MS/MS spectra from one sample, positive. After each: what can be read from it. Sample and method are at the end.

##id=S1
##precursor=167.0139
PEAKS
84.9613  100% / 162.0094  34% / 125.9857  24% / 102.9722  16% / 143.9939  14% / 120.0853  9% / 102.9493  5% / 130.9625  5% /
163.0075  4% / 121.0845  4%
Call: Likely inorganic or metal-containing ion. Retention time: 0.8 min.

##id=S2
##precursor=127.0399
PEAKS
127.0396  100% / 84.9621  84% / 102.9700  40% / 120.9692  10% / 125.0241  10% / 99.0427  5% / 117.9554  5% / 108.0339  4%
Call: Likely inorganic or metal-containing ion. Retention time: 1.2 min.

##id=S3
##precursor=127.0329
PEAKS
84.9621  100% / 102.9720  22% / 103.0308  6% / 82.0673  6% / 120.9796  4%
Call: Likely inorganic or metal-containing ion. Retention time: 1.4 min.

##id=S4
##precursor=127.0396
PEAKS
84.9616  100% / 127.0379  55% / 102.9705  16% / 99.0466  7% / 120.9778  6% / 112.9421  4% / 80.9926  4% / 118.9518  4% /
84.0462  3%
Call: Likely inorganic or metal-containing ion. Retention time: 1.6 min.

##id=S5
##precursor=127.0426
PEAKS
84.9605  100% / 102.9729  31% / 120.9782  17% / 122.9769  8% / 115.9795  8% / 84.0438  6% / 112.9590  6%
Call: Likely inorganic or metal-containing ion. Retention time: 1.7 min.

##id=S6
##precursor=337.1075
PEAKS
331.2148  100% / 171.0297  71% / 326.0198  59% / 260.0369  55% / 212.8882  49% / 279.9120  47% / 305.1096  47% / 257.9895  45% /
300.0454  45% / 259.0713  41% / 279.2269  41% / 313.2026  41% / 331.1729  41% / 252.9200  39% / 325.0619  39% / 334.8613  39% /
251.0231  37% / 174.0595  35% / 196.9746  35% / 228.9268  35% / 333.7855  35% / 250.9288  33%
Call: Best ion formula, uncertain: C18H18NaO5+. Another ion of the same compound would help confirm this. Retention time: 2.0 min.

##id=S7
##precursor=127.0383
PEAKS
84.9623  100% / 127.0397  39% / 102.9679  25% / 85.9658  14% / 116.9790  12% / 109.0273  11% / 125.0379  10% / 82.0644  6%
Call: Likely inorganic or metal-containing ion. Retention time: 2.1 min.

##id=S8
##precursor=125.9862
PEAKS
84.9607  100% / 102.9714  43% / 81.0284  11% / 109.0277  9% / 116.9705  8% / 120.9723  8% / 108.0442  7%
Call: Probably not a sample metabolite as such: calcium adduct ion, CaC3H4NO2+. Retention time: 2.6 min.

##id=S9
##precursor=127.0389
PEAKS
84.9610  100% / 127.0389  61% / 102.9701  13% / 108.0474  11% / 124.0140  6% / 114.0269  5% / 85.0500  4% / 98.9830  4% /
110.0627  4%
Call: Best ion formula, uncertain: C6H7O3+. This scan alone may not settle the call. Much of the strong signal is not assigned to this ion. Retention time: 3.0 min.

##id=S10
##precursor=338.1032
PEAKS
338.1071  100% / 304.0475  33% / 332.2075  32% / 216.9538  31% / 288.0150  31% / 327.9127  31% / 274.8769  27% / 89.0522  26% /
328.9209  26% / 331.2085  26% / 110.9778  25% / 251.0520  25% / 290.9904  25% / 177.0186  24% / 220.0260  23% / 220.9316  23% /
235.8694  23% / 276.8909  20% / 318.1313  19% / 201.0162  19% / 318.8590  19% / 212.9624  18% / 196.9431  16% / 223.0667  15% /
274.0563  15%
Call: Best ion formula, uncertain: C17H17NNaO5+. Another ion of the same compound would help confirm this. Retention time: 3.3 min.

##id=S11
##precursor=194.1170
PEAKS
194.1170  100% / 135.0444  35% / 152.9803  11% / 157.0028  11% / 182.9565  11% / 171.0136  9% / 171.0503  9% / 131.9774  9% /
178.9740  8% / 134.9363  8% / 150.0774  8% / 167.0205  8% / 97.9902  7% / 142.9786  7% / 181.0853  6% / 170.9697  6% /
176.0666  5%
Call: Best ion formula, uncertain: C11H16NO2+. This scan alone may not settle the call. Retention time: 3.5 min.

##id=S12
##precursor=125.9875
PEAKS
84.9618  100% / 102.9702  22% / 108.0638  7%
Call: Best ion formula, uncertain: C3H6Cl2N+. Retention time: 3.5 min.
Peak assignments: 84.9618 CH3Cl2+ (C2H3N lost)

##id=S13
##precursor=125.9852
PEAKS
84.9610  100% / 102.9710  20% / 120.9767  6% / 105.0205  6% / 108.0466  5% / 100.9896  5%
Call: Probably not a sample metabolite as such: calcium adduct ion, CaC3H4NO2+. Retention time: 3.9 min.

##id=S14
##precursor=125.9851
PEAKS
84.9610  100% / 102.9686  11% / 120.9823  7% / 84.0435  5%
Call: Probably not a sample metabolite as such: calcium adduct ion, CaC3H4NO2+. Retention time: 4.4 min.

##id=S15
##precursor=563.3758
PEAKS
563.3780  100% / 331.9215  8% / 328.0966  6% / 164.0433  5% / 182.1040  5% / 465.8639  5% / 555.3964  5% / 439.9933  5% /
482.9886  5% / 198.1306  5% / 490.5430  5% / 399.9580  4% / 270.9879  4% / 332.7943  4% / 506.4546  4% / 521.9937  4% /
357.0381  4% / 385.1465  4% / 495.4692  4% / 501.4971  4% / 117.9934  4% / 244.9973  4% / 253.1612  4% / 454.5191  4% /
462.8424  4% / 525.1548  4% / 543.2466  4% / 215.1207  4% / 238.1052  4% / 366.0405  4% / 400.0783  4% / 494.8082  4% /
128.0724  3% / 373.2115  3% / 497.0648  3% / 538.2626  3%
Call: Best ion formula, uncertain: C27H56NaO10+. Another ion of the same compound would help confirm this. Retention time: 4.5 min.

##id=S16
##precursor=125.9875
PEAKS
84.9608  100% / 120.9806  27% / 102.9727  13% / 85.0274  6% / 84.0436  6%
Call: Likely inorganic or metal-containing ion. Retention time: 5.1 min.

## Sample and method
MS platform: impact
Run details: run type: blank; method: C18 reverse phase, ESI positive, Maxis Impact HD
Study: Malawi Legume Study
MassIVE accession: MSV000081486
